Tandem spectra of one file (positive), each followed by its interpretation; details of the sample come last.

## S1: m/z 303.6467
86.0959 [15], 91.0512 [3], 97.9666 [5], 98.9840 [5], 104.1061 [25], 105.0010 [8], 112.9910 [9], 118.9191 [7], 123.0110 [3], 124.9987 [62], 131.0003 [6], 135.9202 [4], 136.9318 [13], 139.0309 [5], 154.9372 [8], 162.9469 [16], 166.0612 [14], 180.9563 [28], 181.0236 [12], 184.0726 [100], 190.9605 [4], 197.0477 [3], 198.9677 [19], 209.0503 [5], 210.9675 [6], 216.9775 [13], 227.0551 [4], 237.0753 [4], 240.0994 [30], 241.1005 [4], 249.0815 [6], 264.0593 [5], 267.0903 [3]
Small ions: 86.0959 C5H12N+. No formula scored well. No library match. It comes off at 6.8 min.

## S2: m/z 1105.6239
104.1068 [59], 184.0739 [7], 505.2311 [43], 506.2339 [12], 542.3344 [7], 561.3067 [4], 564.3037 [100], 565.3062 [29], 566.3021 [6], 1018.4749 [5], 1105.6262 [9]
Best ion formula, uncertain: C56H96N2NaO14P2+. Some main peaks are unassigned, so the spectrum may be mixed. It comes off at 6.6 min.

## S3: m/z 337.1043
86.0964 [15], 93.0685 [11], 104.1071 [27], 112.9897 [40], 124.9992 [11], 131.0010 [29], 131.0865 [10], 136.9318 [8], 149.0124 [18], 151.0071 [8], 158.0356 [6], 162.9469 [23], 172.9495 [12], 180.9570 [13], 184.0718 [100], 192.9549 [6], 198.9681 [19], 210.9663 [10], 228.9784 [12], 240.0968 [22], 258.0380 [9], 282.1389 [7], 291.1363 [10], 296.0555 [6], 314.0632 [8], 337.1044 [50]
Small ions: 104.1071 C5H14NO+, 86.0964 C5H12N+. Often a marker: 104.1071 (choline); isomers are possible. No formula scored well. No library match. It comes off at 6.5 min.

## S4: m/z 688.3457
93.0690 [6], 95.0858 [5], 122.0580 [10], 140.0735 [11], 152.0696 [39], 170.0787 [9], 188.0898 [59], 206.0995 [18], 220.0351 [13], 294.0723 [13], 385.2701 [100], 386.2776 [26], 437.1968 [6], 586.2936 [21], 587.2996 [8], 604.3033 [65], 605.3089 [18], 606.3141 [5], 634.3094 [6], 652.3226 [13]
Tentatively CCC=CCC=CCC=CCC=CCC=CCC=CCCC(=O)OC(CO)COP(=O)(O)OCCNCC1(O)OCC(O)C(O)C1O or a related isomer (C33H54NO12P, [M+H]+). Estimated probability 0.51. It comes off at 6.7 min.
Fragment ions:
  93.0690 = C7H9+
  95.0858 = C7H11+
  122.0580 = C7H8NO+
  152.0696 = C8H10NO2+
  170.0787 = C8H12NO3+
  188.0898 = C8H14NO4+
  206.0995 = C8H16NO5+
  220.0351 = C7H11NO5P+
  386.2776 = C21H41NO3P+
  634.3094 = C33H49NO9P+ loss of 3 H2O
  652.3226 = C33H51NO10P+ loss of 2 H2O
Candidates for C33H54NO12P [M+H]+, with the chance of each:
  CCC=CCC=CCC=CCC=CCC=CCC=CCCC(=O)OC(CO)COP(=O)(O)OCCNCC1(O)OCC(O)C(O)C1O, p=37%
  CCC=CCC=CCC=CCC=CCC=CCC=CCCC(=O)OCC(O)COP(=O)(O)OCCNCC1(O)OCC(O)C(O)C1O, p=33%
  other, p=30%

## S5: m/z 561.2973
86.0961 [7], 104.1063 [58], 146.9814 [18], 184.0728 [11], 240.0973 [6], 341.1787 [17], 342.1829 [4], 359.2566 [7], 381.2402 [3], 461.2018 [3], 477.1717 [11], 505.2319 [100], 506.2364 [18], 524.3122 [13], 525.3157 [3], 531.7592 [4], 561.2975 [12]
Mass differences fit C4H8 to 505.2319. Small ions: 104.1063 C5H14NO+, 86.0961 C5H12N+. Often a marker: 104.1063 (choline); isomers are possible. No formula scored well. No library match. It comes off at 6.6 min.

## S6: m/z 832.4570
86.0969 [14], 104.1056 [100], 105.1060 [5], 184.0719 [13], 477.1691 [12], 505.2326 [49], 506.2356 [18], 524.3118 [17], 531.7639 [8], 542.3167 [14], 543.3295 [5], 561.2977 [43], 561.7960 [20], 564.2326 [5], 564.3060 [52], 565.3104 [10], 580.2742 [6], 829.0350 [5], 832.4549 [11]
Small ions: 104.1056 C5H14NO+, 86.0969 C5H12N+. Often a marker: 104.1056 (choline); isomers are possible. No formula scored well. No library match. It comes off at 6.6 min.

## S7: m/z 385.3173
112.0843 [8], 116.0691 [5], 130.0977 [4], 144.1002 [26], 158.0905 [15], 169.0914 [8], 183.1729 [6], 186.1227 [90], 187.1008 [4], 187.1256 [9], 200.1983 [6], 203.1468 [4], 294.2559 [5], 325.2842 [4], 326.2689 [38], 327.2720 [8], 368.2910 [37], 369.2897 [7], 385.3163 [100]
Likely Ethyl lauroyl arginate, CCCCCCCCCCCC(=O)NC(CCCN=C(N)N)C(=O)OCC or a close isomer (C20H40N4O3, [M+H]+). Class: Carboxylic acids and derivatives. Estimated probability 0.79. It comes off at 6.2 min.
Fragment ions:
  116.0691 = C5H10NO2+
  130.0977 = C5H12N3O+
  144.1002 = C7H14NO2+
  158.0905 = C6H12N3O2+
  183.1729 = C12H23O+
  186.1227 = C8H16N3O2+ loss of C12H25NO
  325.2842 = C19H37N2O2+ loss of CH4N2O
  326.2689 = C19H36NO3+ loss of CH5N3
  368.2910 = C20H38N3O3+ loss of NH3
  385.3163 = precursor
Candidates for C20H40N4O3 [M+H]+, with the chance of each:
  Ethyl lauroyl arginate, CCCCCCCCCCCC(=O)NC(CCCN=C(N)N)C(=O)OCC, p=79%
  other, p=21%

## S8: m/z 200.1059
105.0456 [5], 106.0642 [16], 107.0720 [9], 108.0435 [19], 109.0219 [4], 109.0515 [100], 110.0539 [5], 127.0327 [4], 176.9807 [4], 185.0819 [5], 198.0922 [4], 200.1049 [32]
Tentatively 3-(4-methylanilino)phenol, Cc1ccc(Nc2cccc(O)c2)cc1 or a related isomer (C13H13NO, [M+H]+). Class: Benzene and substituted derivatives. Estimated probability 0.50. It comes off at 5.6 min.
Fragment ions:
  106.0642 = C7H8N+ loss of C6H6O
  108.0435 = C6H6NO+ loss of C7H8
  200.1049 = precursor

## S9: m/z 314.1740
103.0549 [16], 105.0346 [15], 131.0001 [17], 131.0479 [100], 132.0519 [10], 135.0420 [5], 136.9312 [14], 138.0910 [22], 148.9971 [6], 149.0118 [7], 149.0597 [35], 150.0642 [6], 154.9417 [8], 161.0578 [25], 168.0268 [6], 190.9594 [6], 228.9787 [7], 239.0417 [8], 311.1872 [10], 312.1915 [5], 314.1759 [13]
Best ion formula, uncertain: C19H24NO3+. Estimated probability 0.80. It comes off at 6.5 min.
Fragment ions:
  103.0549 = C8H7+
  131.0479 = C9H7O+ loss of C10H17NO2
  135.0420 = C8H7O2+ loss of C11H17NO
  138.0910 = C8H12NO+ loss of C11H12O2
  149.0597 = C9H9O2+ loss of C10H15NO
  161.0578 = C10H9O2+ loss of C9H15NO
  314.1759 = precursor

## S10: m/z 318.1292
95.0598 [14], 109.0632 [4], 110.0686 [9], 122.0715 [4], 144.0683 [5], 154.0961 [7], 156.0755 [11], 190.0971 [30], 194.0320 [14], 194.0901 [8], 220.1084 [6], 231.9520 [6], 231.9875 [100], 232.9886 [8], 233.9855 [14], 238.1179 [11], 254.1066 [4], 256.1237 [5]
Mass differences fit C6H10O5 to 156.0755. Small ions: 95.0598 C5H7N2+. No formula scored well. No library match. It comes off at 0.2 min.

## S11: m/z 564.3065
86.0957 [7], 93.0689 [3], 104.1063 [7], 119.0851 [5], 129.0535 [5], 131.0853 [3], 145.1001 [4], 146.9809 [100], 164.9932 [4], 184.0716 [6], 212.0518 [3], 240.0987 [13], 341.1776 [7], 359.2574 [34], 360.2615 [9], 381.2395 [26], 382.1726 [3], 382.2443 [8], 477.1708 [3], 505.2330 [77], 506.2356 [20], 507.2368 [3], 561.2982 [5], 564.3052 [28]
Likely the lipid LPC 20:5 (C28H48NO7P, [M+Na]+). Estimated probability 0.83. It comes off at 6.5 min.
Fragment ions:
  86.0957 = C5H12N+
  104.1063 = C5H14NO+
  119.0851 = C9H11+
  129.0535 = C6H9O3+
  146.9809 = C2H5NaO4P+
  359.2574 = C23H35O3+
  505.2330 = C25H39NaO7P+ loss of C3H9N

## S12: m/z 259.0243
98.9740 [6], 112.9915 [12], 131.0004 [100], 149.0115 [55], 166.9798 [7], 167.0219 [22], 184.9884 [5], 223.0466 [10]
Likely metal adduct ion. Estimated probability 0.82. It comes off at 5.0 min.

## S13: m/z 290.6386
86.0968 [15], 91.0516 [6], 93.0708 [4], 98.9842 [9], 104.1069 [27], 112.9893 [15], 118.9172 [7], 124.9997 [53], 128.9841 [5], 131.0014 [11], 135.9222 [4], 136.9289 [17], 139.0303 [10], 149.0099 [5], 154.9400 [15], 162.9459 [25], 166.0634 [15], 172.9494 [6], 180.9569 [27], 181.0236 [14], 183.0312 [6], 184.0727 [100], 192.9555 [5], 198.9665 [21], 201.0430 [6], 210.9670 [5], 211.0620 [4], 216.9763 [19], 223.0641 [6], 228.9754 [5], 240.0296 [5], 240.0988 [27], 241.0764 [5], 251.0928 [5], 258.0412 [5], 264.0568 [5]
Small ions: 86.0968 C5H12N+. No formula scored well. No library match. It comes off at 6.5 min.

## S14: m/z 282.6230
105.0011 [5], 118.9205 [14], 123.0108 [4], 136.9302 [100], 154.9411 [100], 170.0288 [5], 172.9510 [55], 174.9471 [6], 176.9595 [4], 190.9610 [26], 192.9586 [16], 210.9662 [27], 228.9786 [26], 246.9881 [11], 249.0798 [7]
Likely inorganic or metal-containing ion. Estimated probability 0.80. It comes off at 6.8 min.

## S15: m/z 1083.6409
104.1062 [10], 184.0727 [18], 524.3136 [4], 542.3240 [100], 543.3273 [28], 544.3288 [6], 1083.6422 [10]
Best ion formula, uncertain: C56H97N2O14P2+. Some main peaks are unassigned, so the spectrum may be mixed. It comes off at 6.6 min.

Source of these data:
Source given for the study: food metagenome
MS platform: maXis
Preparation in this study: Samples extracted in ethanol following FoodOmics protocols; C18 reversed-phase UHPLC with Bruker maXis Impact QTOF, positive polarity, LC-MS and LC-MS/MS.
Treatment: cooked
Material: self caught fish
Extract: ethanol
Method: C18 RP-UHPLC, maXis Impact QTOF, positive mode
Dataset: Qiime2 Metabolomics Plugin - Tutorial - Categorical Data
